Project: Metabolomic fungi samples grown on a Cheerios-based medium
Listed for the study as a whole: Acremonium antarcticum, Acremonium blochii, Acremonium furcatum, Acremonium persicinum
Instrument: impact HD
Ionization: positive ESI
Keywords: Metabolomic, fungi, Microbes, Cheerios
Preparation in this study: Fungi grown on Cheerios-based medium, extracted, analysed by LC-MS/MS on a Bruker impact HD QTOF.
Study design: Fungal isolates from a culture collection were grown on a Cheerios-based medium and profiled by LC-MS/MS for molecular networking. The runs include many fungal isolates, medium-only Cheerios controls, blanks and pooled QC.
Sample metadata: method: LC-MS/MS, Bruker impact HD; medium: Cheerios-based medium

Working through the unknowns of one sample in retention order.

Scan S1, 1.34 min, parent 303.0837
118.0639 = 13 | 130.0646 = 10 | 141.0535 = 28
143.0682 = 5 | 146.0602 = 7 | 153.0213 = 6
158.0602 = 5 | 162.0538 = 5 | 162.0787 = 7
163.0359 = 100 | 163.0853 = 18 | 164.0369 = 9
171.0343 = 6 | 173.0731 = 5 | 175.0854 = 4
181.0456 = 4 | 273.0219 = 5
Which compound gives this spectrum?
Fragments with one fitting formula: 130.0646 C9H8N+. Ranked ion formulas (unconfirmed): C12H19N2O3S2+, score 0.20.

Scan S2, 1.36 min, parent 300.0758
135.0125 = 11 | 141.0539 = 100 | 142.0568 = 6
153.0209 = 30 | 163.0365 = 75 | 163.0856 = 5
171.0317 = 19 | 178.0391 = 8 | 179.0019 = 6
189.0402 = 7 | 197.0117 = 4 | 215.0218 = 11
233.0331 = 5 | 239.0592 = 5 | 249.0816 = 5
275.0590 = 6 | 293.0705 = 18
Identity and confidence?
Mass differences fit C5H7NO3 to 171.0317.

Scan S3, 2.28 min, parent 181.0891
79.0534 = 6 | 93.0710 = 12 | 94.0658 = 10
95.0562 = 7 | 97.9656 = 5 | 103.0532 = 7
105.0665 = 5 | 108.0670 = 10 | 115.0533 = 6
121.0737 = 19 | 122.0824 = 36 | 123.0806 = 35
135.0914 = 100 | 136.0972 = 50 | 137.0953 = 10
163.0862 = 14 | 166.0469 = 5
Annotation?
No annotation.

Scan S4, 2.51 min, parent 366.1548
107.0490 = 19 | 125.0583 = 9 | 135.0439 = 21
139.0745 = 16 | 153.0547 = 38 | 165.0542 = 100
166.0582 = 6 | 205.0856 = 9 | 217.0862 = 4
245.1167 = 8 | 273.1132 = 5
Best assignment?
Ion C18H24NO7+, likely [M+NH4]+ of C18H20O7; structure open.
Structure candidates, most likely first: COC1(C)C(O)C(=O)C(C)=C2Oc3c(C)c(O)cc(C)c3C(=O)OC21 as [M+NH4]+: 0.14 | COC1(C)C(O)C(O)=C(C)C(=O)C1Oc1c(C)c(O)cc(C)c1C(N)=O as [M+H]+ (in silico): 0.05 | Roseopurpurin C, COC1(C)C(O)C(=O)C(C)=C2OC(=O)c3c(C)cc(O)c(C)c3OC21 as [M+NH4]+: 0.05 | other: 0.76
Annotated peaks: m/z 273.1132 C16H17O4+ (C2H7NO3 lost) | m/z 245.1167 C15H17O3+ | m/z 217.0862 C13H13O3+ | m/z 205.0856 C12H13O3+ | m/z 165.0542 C9H9O3+ | m/z 153.0547 C8H9O3+ | m/z 139.0745 C8H11O2+ | m/z 135.0439 C8H7O2+ | m/z 125.0583 C7H9O2+ | m/z 107.0490 C7H7O+

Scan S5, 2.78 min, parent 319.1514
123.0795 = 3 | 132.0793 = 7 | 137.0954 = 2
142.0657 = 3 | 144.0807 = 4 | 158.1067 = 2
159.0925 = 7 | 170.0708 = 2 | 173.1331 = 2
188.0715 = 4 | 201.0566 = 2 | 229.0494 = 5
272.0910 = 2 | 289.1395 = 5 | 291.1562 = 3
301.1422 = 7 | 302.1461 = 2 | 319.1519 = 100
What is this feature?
Mass differences fit CO to 291.1562, CH2O to 289.1395. Fragments with one fitting formula: 144.0807 C10H10N+, 142.0657 C10H8N+.

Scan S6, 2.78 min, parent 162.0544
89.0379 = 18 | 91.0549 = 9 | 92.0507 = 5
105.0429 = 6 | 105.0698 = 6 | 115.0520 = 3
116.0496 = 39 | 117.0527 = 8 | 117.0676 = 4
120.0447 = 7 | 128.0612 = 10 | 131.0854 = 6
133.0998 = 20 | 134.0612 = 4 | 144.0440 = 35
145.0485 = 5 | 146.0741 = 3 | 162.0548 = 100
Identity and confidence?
Ion formula probably C9H8NO2+. A better scan would help confirm this.
Structure candidates, most likely first: Cc1nc2ccccc2c(=O)o1 as [M+H]+: 0.07 | N-Acetylanthranilic acid, CC(=O)Nc1ccccc1C(=O)O as [M+H-H2O]+: 0.05 | other: 0.88
Annotated peaks: m/z 162.0548 precursor | m/z 144.0440 C9H6NO+ (H2O lost) | m/z 120.0447 C7H6NO+ (C2H2O lost) | m/z 116.0496 C8H6N+ (CH2O2 lost) | m/z 91.0549 C7H7+ (C2HNO2 lost) | m/z 89.0379 C7H5+ (C2H3NO2 lost)

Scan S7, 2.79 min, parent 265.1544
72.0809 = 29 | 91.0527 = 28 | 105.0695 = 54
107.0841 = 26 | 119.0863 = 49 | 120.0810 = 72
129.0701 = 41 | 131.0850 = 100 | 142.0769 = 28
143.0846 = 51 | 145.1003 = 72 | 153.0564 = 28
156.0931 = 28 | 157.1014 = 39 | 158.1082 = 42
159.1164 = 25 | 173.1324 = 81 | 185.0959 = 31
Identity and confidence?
Tentatively Phenylalanylvaline, CC(C)C(NC(=O)C(N)Cc1ccccc1)C(=O)O or a related isomer (C14H20N2O3, [M+H]+). Class: Carboxylic acids and derivatives. A better scan would help confirm this.
Structure candidates for C14H20N2O3 [M+H]+, most likely first: Phenylalanylvaline, CC(C)C(NC(=O)C(N)Cc1ccccc1)C(=O)O: 0.61 | other: 0.39
Annotated peaks: m/z 185.0959 C13H13O+ (CH8N2O2 lost) | m/z 159.1164 C12H15+ | m/z 157.1014 C12H13+ | m/z 145.1003 C11H13+ | m/z 143.0846 C11H11+ | m/z 131.0850 C10H11+ | m/z 129.0701 C10H9+ | m/z 120.0810 C8H10N+ | m/z 119.0863 C9H11+ | m/z 107.0841 C8H11+ | m/z 105.0695 C8H9+ | m/z 91.0527 C7H7+ | m/z 72.0809 C4H10N+

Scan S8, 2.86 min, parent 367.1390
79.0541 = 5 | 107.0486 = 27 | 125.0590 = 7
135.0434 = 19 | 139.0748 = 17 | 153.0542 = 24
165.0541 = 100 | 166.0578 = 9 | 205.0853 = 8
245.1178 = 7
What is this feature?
[M+H]+ of C18H22O8; best candidate, uncertain: Roseopurpurin A, COC1(C)C(O)C(O)=C(C)C(=O)C1Oc1c(C)c(O)cc(C)c1C(=O)O.
Structure candidates for C18H22O8 [M+H]+, most likely first: Roseopurpurin A, COC1(C)C(O)C(O)=C(C)C(=O)C1Oc1c(C)c(O)cc(C)c1C(=O)O: 0.55 | COC(=O)c1c(C)cc(O)c(C)c1OC1C(=O)C(C)=C(O)C(O)C1(C)O (in silico): 0.04 | other: 0.41
Annotated peaks: m/z 245.1178 C15H17O3+ | m/z 205.0853 C12H13O3+ | m/z 165.0541 C9H9O3+ | m/z 153.0542 C8H9O3+ | m/z 139.0748 C8H11O2+ | m/z 135.0434 C8H7O2+ | m/z 125.0590 C7H9O2+ | m/z 107.0486 C7H7O+ | m/z 79.0541 C6H7+

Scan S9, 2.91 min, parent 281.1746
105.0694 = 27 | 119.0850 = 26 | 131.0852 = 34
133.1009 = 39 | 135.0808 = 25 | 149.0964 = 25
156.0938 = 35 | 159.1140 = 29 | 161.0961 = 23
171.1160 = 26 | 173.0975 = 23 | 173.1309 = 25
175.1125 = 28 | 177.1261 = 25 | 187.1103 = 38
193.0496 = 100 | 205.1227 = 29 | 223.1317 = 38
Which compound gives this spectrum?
The ion is C16H25O4+.
Structure candidates for C16H24O4 [M+H]+, most likely first: C=C1OC2OC3(C)CCC4C(C)CCC(C1C)C24OO3: 0.07 | Pestalotheol C, CC(C)=CC=C1CC2OC(C(C)(C)O)CC23OC3C1O: 0.04 | other: 0.89
Annotated peaks: m/z 223.1317 C13H19O3+ (C3H6O lost) | m/z 205.1227 C13H17O2+ (C3H8O2 lost) | m/z 187.1103 C13H15O+ (C3H10O3 lost) | m/z 177.1261 C12H17O+ | m/z 175.1125 C12H15O+ | m/z 171.1160 C13H15+ | m/z 161.0961 C11H13O+ | m/z 149.0964 C10H13O+ | m/z 135.0808 C9H11O+ | m/z 133.1009 C10H13+ | m/z 131.0852 C10H11+ | m/z 119.0850 C9H11+ | m/z 105.0694 C8H9+

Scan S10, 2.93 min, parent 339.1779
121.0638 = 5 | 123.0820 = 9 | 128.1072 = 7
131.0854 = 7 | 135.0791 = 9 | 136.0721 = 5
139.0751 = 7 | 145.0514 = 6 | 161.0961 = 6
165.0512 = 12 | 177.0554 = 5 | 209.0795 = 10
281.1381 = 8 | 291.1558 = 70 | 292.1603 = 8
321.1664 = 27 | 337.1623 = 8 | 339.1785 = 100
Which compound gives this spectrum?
Ion formula probably C16H28NaO6+. Another ion of the same compound would help confirm this.
Annotated peaks: m/z 339.1785 precursor | m/z 321.1664 C16H26NaO5+ (H2O lost) | m/z 291.1558 C15H24NaO4+ (CH4O2 lost) | m/z 209.0795 C9H14NaO4+ | m/z 177.0554 C10H9O3+ | m/z 165.0512 C7H10NaO3+ | m/z 161.0961 C11H13O+ | m/z 139.0751 C8H11O2+ | m/z 131.0854 C10H11+ | m/z 121.0638 C8H9O+

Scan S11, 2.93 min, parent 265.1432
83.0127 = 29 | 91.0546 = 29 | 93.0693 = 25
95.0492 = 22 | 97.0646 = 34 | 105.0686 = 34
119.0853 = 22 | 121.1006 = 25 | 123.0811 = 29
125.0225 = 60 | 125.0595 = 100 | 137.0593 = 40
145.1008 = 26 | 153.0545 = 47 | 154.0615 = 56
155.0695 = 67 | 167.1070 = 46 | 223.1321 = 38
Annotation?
Mass differences fit C2H2O to 223.1321, C6H10O4 to 119.0853. Ranked ion formulas (unconfirmed): C15H21O4+, score 0.78. Under C15H21O4+: peaks explained: 223.1321 C13H19O3+, 167.1070 C10H15O2+, 155.0695 C8H11O3+, 153.0545 C8H9O3+, 145.1008 C11H13+, 137.0593 C8H9O2+, 125.0595 C7H9O2+, 125.0225 C6H5O3+, 121.1006 C9H13+, 119.0853 C9H11+, 105.0686 C8H9+, 97.0646 C6H9O+, 95.0492 C6H7O+, 93.0693 C7H9+, 91.0546 C7H7+, 83.0127 C4H3O2+.

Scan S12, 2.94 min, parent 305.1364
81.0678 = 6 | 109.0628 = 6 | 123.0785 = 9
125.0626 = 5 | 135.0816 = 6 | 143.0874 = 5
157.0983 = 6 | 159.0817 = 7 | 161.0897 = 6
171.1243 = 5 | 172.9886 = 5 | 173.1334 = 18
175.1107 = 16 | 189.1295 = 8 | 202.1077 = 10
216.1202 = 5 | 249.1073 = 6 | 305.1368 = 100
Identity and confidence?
Ion formula probably C15H22NaO5+.
Structure candidates for C15H22O5 [M+Na]+, most likely first: Scirpentriol, CC1=CC2OC3C(O)C(O)C(C)(C2(CO)CC1)C31CO1: 0.21 | CC(C=CC1(O)C2(C)COC1(C)CC(O)C2)=CC(=O)O: 0.09 | other: 0.70
Annotated peaks: m/z 305.1368 precursor | m/z 249.1073 C12H18NaO4+ (C3H4O lost) | m/z 175.1107 C12H15O+ | m/z 109.0628 C5H10NaO+

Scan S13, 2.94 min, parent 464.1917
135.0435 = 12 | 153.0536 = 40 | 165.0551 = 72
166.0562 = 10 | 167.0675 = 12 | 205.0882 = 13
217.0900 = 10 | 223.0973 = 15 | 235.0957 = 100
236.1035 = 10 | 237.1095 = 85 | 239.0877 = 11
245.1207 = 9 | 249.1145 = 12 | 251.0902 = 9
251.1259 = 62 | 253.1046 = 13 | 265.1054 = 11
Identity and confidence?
Ion formula probably C23H30NO9+.
Annotated peaks: m/z 265.1054 C14H17O5+ | m/z 253.1046 C13H17O5+ | m/z 251.1259 C14H19O4+ | m/z 251.0902 C13H15O5+ | m/z 235.0957 C13H15O4+ | m/z 223.0973 C12H15O4+ | m/z 165.0551 C9H9O3+ | m/z 153.0536 C8H9O3+ | m/z 135.0435 C8H7O2+

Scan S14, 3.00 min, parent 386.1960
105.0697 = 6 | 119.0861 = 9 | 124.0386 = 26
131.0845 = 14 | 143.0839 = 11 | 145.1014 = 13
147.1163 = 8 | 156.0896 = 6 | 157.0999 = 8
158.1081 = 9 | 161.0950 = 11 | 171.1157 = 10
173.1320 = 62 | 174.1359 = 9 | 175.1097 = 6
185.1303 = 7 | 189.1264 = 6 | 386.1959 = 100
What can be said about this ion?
Ion formula probably C22H28NO5+.
Annotated peaks: m/z 386.1959 precursor | m/z 189.1264 C13H17O+ | m/z 171.1157 C13H15+ | m/z 161.0950 C11H13O+ | m/z 157.0999 C12H13+ | m/z 147.1163 C11H15+ | m/z 145.1014 C11H13+ | m/z 143.0839 C11H11+ | m/z 131.0845 C10H11+ | m/z 124.0386 C6H6NO2+ | m/z 119.0861 C9H11+ | m/z 105.0697 C8H9+

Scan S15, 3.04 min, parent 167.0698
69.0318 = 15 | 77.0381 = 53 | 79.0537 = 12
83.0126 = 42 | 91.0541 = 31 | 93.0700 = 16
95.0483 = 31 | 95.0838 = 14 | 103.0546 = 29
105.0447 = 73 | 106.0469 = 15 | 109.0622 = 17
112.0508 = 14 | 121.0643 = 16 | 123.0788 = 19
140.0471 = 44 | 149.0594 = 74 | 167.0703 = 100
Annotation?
Ion C9H11O3+, likely [M+H]+ of C9H10O3; structure open.
Structure candidates for C9H10O3 [M+H]+, most likely first: CC=Cc1cc(O)c(C)c(=O)o1 (in silico): 0.19 | 2-(hydroxymethyl)-6-prop-2-enylpyran-4-one, C=CCc1cc(=O)cc(CO)o1: 0.05 | other: 0.76
Annotated peaks: m/z 167.0703 precursor | m/z 149.0594 C9H9O2+ (H2O lost) | m/z 121.0643 C8H9O+ (CH2O2 lost) | m/z 103.0546 C8H7+ (CH2O2 + H2O lost) | m/z 95.0483 C6H7O+ (C3H4O2 lost) | m/z 93.0700 C7H9+ (C2H2O3 lost) | m/z 91.0541 C7H7+ (C2H4O3 lost) | m/z 83.0126 C4H3O2+ (C5H8O lost) | m/z 79.0537 C6H7+ (C3H4O3 lost) | m/z 77.0381 C6H5+ (C3H6O3 lost)

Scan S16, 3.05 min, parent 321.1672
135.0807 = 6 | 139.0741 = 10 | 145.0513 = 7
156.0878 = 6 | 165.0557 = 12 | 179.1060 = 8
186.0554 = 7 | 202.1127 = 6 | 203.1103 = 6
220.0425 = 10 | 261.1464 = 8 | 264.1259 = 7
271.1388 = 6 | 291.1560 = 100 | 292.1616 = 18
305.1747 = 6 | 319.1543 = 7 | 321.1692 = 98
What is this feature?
Ion formula probably C16H26NaO5+.
Annotated peaks: m/z 321.1692 precursor | m/z 291.1560 C15H24NaO4+ (CH2O lost) | m/z 261.1464 C14H22NaO3+ (C2H4O2 lost) | m/z 179.1060 C11H15O2+ | m/z 139.0741 C8H11O2+ | m/z 135.0807 C9H11O+

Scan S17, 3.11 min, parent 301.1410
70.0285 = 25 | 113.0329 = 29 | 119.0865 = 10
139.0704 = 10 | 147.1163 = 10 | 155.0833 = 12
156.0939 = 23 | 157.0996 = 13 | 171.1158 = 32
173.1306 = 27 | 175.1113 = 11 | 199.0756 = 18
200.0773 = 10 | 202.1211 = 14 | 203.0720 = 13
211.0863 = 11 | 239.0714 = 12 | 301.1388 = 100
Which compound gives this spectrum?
Ion formula probably C16H22NaO4+. Another ion of the same compound would help confirm this.
Annotated peaks: m/z 301.1388 precursor | m/z 199.0756 C13H11O2+ | m/z 175.1113 C12H15O+ | m/z 171.1158 C13H15+ | m/z 147.1163 C11H15+ | m/z 119.0865 C9H11+

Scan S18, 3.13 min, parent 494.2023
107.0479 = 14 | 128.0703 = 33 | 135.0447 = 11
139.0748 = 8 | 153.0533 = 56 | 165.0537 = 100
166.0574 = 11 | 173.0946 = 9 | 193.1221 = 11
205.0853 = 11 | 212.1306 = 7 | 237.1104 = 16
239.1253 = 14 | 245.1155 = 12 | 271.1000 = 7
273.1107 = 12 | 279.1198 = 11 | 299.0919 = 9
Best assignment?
Ion formula probably C24H32NO10+.
Annotated peaks: m/z 299.0919 C17H15O5+ | m/z 279.1198 C15H19O5+ | m/z 273.1107 C16H17O4+ | m/z 271.1000 C9H19O9+ | m/z 245.1155 C15H17O3+ | m/z 239.1253 C13H19O4+ | m/z 237.1104 C13H17O4+ | m/z 205.0853 C12H13O3+ | m/z 193.1221 C12H17O2+ | m/z 173.0946 C12H13O+ | m/z 165.0537 C9H9O3+ | m/z 153.0533 C8H9O3+ | m/z 139.0748 C8H11O2+ | m/z 135.0447 C8H7O2+ | m/z 128.0703 C6H10NO2+ | m/z 107.0479 C7H7O+

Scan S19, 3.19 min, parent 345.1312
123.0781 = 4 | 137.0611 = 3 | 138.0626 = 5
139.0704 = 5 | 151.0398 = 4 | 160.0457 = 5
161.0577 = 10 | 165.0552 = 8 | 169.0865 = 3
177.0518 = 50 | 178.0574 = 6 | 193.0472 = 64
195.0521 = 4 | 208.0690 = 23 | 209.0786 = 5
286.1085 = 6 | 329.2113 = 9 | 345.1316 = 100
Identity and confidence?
Likely COC1(C)C(O)C(=O)C(C)=C(Oc2cc(C)cc(O)c2C)C1O (C17H22O6, [M+Na]+).
Structure candidates for C17H22O6 [M+Na]+, most likely first: COC1(C)C(O)C(=O)C(C)=C(Oc2cc(C)cc(O)c2C)C1O: 0.83 | other: 0.17
Annotated peaks: m/z 345.1316 precursor | m/z 193.0472 C8H10NaO4+ | m/z 177.0518 C8H10NaO3+ | m/z 169.0865 C9H13O3+ | m/z 165.0552 C9H9O3+ | m/z 161.0577 C8H10NaO2+ | m/z 151.0398 C8H7O3+

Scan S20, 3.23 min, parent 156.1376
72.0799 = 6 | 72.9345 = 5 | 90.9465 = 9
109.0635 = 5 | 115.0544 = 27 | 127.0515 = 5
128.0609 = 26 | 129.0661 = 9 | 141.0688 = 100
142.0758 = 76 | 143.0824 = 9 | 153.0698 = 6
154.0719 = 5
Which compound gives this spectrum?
Fragments with one fitting formula: 72.0799 C4H10N+.

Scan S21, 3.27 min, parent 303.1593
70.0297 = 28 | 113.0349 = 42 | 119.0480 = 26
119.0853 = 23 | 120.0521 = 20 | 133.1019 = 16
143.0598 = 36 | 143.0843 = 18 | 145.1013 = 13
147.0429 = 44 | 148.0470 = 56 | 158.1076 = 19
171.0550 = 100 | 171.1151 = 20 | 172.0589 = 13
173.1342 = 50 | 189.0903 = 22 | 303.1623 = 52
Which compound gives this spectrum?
Mass differences fit C5H8O4 to 171.1151. Fragments with one fitting formula: 145.1013 C11H13+, 133.1019 C10H13+, 119.0853 C9H11+, 70.0297 C3H4NO+.

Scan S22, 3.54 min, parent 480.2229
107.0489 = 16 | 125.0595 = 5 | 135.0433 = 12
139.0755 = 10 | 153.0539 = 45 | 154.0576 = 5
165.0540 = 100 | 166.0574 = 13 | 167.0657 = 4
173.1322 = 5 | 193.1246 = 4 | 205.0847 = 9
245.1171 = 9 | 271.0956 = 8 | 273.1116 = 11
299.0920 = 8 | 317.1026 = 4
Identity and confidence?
Ion formula probably C24H34NO9+.
Annotated peaks: m/z 317.1026 C17H17O6+ | m/z 273.1116 C16H17O4+ | m/z 271.0956 C16H15O4+ | m/z 245.1171 C15H17O3+ | m/z 205.0847 C12H13O3+ | m/z 165.0540 C9H9O3+ | m/z 153.0539 C8H9O3+ | m/z 139.0755 C8H11O2+ | m/z 135.0433 C8H7O2+ | m/z 125.0595 C7H9O2+ | m/z 107.0489 C7H7O+

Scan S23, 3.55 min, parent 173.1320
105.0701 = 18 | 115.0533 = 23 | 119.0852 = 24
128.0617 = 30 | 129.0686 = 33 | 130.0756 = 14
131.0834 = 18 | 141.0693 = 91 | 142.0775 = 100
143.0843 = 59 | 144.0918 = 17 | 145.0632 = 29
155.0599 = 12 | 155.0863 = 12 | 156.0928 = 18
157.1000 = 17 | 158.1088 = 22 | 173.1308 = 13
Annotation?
The ion is C13H17+.

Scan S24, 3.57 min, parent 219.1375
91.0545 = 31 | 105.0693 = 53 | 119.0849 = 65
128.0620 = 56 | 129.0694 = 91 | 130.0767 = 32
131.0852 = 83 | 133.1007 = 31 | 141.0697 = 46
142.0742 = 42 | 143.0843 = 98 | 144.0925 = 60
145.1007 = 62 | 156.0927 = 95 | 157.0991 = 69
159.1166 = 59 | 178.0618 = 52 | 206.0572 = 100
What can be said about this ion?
The ion is C14H19O2+.
Annotated peaks: m/z 159.1166 C12H15+ (C2H4O2 lost) | m/z 145.1007 C11H13+ (C3H6O2 lost) | m/z 143.0843 C11H11+ (C3H8O2 lost) | m/z 141.0697 C11H9+ (C3H10O2 lost) | m/z 133.1007 C10H13+ (C4H6O2 lost) | m/z 131.0852 C10H11+ (C4H8O2 lost) | m/z 129.0694 C10H9+ (C4H10O2 lost) | m/z 119.0849 C9H11+ | m/z 105.0693 C8H9+ | m/z 91.0545 C7H7+

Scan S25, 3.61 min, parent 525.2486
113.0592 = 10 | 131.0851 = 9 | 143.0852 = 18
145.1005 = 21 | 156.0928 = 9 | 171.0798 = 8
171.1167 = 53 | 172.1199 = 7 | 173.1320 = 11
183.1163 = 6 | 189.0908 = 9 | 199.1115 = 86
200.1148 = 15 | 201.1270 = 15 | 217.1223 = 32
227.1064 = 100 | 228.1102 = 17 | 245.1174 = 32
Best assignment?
Ion formula probably C30H37O8+.
Annotated peaks: m/z 245.1174 C15H17O3+ | m/z 227.1064 C15H15O2+ | m/z 217.1223 C14H17O2+ | m/z 201.1270 C14H17O+ | m/z 199.1115 C14H15O+ | m/z 189.0908 C12H13O2+ | m/z 183.1163 C14H15+ | m/z 171.1167 C13H15+ | m/z 171.0798 C12H11O+ | m/z 145.1005 C11H13+ | m/z 143.0852 C11H11+ | m/z 131.0851 C10H11+ | m/z 113.0592 C6H9O2+
